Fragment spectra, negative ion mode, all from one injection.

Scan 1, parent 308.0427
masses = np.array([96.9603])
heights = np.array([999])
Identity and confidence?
Likely inorganic or metal-containing ion. This scan alone may not settle the call. Energy setting: 50.

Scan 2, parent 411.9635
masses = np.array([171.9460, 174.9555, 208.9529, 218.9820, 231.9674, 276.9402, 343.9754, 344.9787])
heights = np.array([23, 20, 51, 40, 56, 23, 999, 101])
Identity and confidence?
Likely inorganic or metal-containing ion. Energy setting: 20.

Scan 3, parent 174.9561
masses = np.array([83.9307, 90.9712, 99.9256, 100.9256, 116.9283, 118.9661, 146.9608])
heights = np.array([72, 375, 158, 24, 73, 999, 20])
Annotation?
Likely inorganic or metal-containing ion. Energy setting: 50.

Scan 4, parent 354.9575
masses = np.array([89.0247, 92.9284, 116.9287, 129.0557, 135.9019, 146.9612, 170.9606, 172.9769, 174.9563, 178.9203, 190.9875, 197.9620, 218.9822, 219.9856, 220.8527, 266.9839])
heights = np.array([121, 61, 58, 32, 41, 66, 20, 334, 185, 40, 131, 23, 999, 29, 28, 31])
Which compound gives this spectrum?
Likely inorganic or metal-containing ion. Energy setting: 30.

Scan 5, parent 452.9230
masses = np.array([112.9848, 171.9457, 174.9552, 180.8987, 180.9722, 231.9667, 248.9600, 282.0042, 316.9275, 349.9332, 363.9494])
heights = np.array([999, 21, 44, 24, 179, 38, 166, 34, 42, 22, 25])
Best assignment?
Likely inorganic or metal-containing ion. Energy setting: 25.

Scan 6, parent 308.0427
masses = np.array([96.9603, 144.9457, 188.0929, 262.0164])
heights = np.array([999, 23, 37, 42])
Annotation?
Likely inorganic or metal-containing ion. Energy setting: 30.

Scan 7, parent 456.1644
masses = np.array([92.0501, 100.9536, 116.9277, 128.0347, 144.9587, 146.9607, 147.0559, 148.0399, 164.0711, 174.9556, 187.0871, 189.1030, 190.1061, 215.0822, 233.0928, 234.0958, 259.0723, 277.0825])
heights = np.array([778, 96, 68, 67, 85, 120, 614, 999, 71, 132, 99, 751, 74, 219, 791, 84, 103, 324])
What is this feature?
By mass alone: 128.0347 C5H6NO3-, 92.0501 C6H6N-. Energy setting: 50.

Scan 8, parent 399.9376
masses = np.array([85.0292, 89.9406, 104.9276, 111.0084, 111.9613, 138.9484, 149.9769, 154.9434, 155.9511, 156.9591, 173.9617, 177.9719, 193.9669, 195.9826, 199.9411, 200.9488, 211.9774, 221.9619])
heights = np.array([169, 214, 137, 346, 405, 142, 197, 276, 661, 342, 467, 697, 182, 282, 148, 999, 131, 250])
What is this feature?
Likely inorganic or metal-containing ion. Energy setting: 50.

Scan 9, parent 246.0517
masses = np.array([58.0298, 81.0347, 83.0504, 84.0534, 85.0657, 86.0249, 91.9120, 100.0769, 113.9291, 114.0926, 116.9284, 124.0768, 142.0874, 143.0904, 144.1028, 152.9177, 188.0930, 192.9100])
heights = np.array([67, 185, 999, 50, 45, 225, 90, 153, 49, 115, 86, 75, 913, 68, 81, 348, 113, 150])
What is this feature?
By mass alone: 124.0768 C7H10NO-, 86.0249 C3H4NO2-, 83.0504 C5H7O-, 81.0347 C5H5O-, 58.0298 C2H4NO-. Energy setting: 50.

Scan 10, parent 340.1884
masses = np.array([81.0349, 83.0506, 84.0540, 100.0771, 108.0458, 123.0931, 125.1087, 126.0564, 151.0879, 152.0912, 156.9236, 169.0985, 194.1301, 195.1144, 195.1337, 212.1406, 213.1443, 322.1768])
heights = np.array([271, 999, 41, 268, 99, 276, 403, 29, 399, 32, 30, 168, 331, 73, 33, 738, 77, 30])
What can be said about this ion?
Precursor loses C6H10O4 to 194.1301. Candidate ion formulas, none certain: C16H26N3O5- (87% of fragment height). Top candidate: [M-H]- of C16H27N3O5. Under C16H26N3O5-: fragment formulas: 212.1406 C10H18N3O2-, 195.1144 C10H15N2O2-, 194.1301 C10H16N3O-, 169.0985 C8H13N2O2-, 151.0879 C8H11N2O-, 125.1087 C7H13N2-, 123.0931 C7H11N2-, 108.0458 C6H6NO-, 100.0771 C5H10NO-, 83.0506 C5H7O-, 81.0349 C5H5O-. Energy setting: 50.

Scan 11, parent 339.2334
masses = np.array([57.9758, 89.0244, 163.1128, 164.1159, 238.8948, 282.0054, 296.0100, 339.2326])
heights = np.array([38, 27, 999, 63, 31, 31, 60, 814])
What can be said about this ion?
Tentatively 2,2`-Methylenebis(6-tert-butyl-p-cresol), Cc1cc(Cc2cc(C)cc(C(C)(C)C)c2O)c(O)c(C(C)(C)C)c1 (C23H32O2, [M-H]-). Class: Benzene and substituted derivatives. This scan alone may not settle the call. Energy setting: 30.
Assigned peaks: m/z 163.1128 C11H15O-; m/z 339.2326 precursor
Chance of each structure for C23H32O2 [M-H]-: 2,2`-Methylenebis(6-tert-butyl-p-cresol), Cc1cc(Cc2cc(C)cc(C(C)(C)C)c2O)c(O)c(C(C)(C)C)c1, p=54%; Cc1cc(O)c(C(C)(C)C)cc1Cc1cc(C(C)(C)C)c(O)cc1C, p=6%; CCC(C)(C)c1ccc(O)c(Cc2cc(C(C)(C)CC)ccc2O)c1, p=4%; Cc1cc(C(C)(C)C)cc(Cc2cc(C(C)(C)C)cc(C)c2O)c1O, p=4%; Cc1cc(C(C)(C)C)cc(O)c1Cc1c(C)cc(C(C)(C)C)cc1O, p=3%; something else, p=29%

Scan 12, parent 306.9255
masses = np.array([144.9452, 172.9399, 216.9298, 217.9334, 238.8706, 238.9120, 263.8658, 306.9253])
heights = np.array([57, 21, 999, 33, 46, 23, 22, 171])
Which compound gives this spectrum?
Tentative composition C9H5BrFO6-. Energy setting: 10.
Assigned peaks: m/z 216.9298 C7H3BrFO2-; m/z 306.9253 precursor
Chance of each structure for C8H4BrFO4 [M+HCOO]-: 2-bromo-5-fluoroterephthalic acid, O=C(O)c1cc(Br)c(C(=O)O)cc1F, p=14%; something else, p=86%

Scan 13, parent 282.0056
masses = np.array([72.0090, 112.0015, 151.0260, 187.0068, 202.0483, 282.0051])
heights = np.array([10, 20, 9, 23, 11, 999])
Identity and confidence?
C9H9NNaO6S-; most likely C9H11NO6S as [M+Na-2H]-. No structure assigned. This ion alone may not settle the call. Energy setting: 20.
Assigned peaks: m/z 72.0090 C2H2NO2-; m/z 112.0015 C2H3NNaO3-; m/z 187.0068 C7H7O4S-; m/z 202.0483 C9H9NNaO3-; m/z 282.0051 precursor

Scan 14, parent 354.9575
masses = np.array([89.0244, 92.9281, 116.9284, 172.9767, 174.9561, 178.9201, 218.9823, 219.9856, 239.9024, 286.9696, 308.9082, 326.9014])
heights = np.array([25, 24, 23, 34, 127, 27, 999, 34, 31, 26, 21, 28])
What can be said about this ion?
Likely inorganic or metal-containing ion. Energy setting: 20.

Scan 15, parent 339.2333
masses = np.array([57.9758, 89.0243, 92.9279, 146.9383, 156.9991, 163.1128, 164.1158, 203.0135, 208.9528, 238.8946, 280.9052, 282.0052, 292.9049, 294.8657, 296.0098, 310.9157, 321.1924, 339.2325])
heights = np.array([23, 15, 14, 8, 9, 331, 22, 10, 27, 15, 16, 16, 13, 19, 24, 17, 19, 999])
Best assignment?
Tentatively 2,2`-Methylenebis(6-tert-butyl-p-cresol), Cc1cc(Cc2cc(C)cc(C(C)(C)C)c2O)c(O)c(C(C)(C)C)c1 (C23H32O2, [M-H]-). Class: Benzene and substituted derivatives. Energy setting: 25.
Assigned peaks: m/z 163.1128 C11H15O-; m/z 339.2325 precursor
Chance of each structure for C23H32O2 [M-H]-: 2,2`-Methylenebis(6-tert-butyl-p-cresol), Cc1cc(Cc2cc(C)cc(C(C)(C)C)c2O)c(O)c(C(C)(C)C)c1, p=57%; Cc1cc(O)c(C(C)(C)C)cc1Cc1cc(C(C)(C)C)c(O)cc1C, p=6%; CCC(C)(C)c1ccc(O)c(Cc2cc(C(C)(C)CC)ccc2O)c1, p=5%; Cc1cc(C(C)(C)C)cc(Cc2cc(C(C)(C)C)cc(C)c2O)c1O, p=5%; Cc1cc(C(C)(C)C)cc(O)c1Cc1c(C)cc(C(C)(C)C)cc1O, p=4%; something else, p=23%

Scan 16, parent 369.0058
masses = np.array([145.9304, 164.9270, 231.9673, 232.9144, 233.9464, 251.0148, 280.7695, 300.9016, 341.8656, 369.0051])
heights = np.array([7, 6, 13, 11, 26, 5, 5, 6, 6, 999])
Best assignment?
Likely inorganic or metal-containing ion. Energy setting: 10.

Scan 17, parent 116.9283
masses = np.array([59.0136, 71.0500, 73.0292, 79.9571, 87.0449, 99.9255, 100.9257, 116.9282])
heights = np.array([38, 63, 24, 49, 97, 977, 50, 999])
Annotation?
No confident match or formula. Energy setting: 30.

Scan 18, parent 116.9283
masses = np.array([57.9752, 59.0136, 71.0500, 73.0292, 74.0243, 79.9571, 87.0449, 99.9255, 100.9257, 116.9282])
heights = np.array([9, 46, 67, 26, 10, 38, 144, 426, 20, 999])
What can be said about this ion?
No annotation. Energy setting: 25.

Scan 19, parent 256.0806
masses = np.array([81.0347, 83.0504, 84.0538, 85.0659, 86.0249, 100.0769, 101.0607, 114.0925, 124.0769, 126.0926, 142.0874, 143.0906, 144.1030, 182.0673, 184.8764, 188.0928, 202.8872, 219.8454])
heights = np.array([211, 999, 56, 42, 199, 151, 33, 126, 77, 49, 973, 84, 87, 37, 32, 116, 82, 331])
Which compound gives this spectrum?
By mass alone: 144.1030 C7H14NO2-, 142.0874 C7H12NO2-, 124.0769 C7H10NO-, 114.0925 C6H12NO-, 100.0769 C5H10NO-, 86.0249 C3H4NO2-, 83.0504 C5H7O-, 81.0347 C5H5O-. Energy setting: 50.

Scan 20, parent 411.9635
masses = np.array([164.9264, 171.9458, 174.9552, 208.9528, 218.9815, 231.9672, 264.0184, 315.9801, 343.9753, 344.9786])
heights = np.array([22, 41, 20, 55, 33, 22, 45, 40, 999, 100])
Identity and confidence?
Likely inorganic or metal-containing ion. Energy setting: 30.

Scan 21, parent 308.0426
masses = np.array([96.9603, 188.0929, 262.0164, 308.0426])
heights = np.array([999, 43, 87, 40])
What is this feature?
Likely inorganic or metal-containing ion. Energy setting: 20.

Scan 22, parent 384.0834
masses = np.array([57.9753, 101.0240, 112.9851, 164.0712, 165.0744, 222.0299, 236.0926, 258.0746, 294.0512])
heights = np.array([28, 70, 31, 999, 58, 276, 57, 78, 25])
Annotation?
Precursor loses C6H10O5 to 222.0299. By mass alone: 101.0240 C4H5O3-. Energy setting: 30.

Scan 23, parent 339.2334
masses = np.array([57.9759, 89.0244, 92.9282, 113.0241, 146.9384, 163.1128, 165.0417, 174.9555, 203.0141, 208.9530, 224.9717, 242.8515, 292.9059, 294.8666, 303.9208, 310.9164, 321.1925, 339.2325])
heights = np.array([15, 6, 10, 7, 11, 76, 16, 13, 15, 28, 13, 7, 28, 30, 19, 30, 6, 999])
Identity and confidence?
C23H31O2-; most likely C23H32O2 as [M-H]-. No structure assigned. Energy setting: 20.

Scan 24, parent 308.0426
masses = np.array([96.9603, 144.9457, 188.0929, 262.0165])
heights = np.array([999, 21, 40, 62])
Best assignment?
Likely inorganic or metal-containing ion. Energy setting: 25.

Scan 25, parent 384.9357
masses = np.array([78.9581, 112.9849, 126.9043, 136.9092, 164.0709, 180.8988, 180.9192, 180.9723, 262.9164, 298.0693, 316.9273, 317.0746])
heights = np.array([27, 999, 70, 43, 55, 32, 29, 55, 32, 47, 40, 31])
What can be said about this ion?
Likely salt cluster ion: C6O6F9Na2-. Energy setting: 30.

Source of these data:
Organism listed for the study: Homo sapiens
Study: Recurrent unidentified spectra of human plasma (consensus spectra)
